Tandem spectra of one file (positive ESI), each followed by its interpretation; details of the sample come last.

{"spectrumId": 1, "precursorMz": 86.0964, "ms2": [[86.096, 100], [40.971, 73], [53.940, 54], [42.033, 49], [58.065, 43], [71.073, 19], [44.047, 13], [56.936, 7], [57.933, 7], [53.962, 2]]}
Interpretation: Ion C5H12N+, likely [M+H]+ of C5H11N; structure open.

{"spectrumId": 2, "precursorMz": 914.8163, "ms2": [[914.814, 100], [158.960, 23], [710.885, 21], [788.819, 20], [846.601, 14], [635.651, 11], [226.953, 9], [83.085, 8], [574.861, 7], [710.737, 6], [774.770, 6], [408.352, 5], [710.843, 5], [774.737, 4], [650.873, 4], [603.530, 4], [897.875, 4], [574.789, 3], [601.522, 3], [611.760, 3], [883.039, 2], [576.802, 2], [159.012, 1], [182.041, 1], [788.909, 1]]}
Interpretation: Tentative composition C58H108NO6+.

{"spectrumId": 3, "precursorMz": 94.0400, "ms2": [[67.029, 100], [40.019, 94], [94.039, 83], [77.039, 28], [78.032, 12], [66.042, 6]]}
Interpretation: Tentative composition C4H4N3+. This spectrum alone may not be enough to confirm it.

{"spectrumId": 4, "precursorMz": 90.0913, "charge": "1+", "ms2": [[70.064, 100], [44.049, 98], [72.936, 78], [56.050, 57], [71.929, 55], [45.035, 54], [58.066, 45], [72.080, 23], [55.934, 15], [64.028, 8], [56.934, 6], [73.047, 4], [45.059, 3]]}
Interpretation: Tentative composition C4H12NO+. This spectrum alone may not be enough to confirm it.

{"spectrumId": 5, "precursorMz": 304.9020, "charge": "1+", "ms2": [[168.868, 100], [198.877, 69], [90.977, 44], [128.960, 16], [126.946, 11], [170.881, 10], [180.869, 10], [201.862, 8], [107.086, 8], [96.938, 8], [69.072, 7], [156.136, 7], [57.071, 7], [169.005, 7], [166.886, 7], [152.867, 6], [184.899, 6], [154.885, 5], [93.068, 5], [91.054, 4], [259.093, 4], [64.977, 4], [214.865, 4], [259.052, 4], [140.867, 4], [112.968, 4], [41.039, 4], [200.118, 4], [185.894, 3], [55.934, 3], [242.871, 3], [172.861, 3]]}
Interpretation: Likely inorganic or metal-containing ion. (p = 0.80).

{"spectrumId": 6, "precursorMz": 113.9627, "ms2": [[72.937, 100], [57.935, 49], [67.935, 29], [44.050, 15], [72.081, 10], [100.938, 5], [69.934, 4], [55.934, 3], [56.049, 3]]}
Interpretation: Likely inorganic or metal-containing ion. (p = 0.80).

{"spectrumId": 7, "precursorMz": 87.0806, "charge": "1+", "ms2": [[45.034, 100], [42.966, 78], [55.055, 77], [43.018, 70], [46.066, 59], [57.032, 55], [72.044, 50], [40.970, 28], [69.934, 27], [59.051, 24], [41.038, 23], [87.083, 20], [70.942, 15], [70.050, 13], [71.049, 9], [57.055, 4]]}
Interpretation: The ion is C5H11O+. A better scan would help confirm this.

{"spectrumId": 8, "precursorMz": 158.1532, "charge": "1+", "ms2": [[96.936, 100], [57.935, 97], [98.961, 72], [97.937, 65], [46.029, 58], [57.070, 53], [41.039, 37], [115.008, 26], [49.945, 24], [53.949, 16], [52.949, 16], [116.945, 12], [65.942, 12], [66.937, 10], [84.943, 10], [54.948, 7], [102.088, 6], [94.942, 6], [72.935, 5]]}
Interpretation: Small ions: 57.070 C4H9+, 41.039 C3H5+.

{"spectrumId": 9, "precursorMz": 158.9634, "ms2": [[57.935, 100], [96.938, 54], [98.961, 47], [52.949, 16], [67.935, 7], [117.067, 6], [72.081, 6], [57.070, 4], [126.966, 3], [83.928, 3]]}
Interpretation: Likely inorganic or metal-containing ion. (p = 0.80).

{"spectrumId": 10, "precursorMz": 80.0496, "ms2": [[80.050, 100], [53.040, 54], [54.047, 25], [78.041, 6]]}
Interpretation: Tentative composition C5H6N+.

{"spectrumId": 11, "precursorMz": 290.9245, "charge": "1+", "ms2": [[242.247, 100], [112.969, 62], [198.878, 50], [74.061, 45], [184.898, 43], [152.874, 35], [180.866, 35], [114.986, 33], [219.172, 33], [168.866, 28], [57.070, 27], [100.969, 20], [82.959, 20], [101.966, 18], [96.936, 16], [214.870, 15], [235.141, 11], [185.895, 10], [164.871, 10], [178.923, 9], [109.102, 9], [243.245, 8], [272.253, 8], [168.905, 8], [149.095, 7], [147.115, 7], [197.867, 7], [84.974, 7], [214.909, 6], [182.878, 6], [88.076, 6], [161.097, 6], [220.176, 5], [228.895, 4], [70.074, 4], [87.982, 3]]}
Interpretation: Likely inorganic or metal-containing ion. (p = 0.65).

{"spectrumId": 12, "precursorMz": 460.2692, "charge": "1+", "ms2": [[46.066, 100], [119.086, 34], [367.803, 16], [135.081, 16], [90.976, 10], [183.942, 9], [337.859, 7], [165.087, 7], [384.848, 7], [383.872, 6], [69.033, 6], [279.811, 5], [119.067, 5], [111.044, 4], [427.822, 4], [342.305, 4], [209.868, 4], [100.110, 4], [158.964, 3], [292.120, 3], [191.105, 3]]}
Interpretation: Tentative composition C26H38NO6+. (p = 0.59).
Peak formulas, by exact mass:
m/z 46.066 C2H8N+
m/z 69.033 C4H5O+
m/z 111.044 C6H7O2+
m/z 119.086 C9H11+
m/z 135.081 C9H11O+

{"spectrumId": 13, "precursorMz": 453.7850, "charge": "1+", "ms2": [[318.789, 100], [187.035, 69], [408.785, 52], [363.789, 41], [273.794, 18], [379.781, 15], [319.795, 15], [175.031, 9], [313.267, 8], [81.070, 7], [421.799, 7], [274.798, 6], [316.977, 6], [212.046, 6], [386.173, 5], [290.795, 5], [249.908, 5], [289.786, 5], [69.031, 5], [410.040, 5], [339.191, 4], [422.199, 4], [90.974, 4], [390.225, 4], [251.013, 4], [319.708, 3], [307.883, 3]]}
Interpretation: Likely inorganic or metal-containing ion. (p = 0.80).

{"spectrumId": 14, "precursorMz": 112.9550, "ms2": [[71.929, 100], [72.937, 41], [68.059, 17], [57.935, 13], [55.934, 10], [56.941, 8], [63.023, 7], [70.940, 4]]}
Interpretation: Likely inorganic or metal-containing ion. (p = 0.80).

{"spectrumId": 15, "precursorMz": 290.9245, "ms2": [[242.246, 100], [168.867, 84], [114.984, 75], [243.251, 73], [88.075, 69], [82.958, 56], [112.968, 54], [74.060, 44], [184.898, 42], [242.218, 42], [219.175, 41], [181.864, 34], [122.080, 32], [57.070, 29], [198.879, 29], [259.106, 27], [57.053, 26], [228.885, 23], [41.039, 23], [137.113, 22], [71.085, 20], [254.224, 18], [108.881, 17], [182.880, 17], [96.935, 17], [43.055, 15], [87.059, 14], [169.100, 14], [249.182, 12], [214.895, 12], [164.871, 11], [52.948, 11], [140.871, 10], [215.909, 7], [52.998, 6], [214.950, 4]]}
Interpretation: Small ions: 74.060 C3H8NO+, 71.085 C5H11+, 57.070 C4H9+, 41.039 C3H5+.

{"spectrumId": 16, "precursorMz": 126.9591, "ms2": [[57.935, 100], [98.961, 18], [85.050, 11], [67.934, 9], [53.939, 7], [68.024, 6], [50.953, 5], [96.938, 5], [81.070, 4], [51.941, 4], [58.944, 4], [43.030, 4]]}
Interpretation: Likely inorganic or metal-containing ion. (p = 0.80).

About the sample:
Organism: Homo sapiens
Mass spectrometer: 6545 Q-TOF LC/MS
Data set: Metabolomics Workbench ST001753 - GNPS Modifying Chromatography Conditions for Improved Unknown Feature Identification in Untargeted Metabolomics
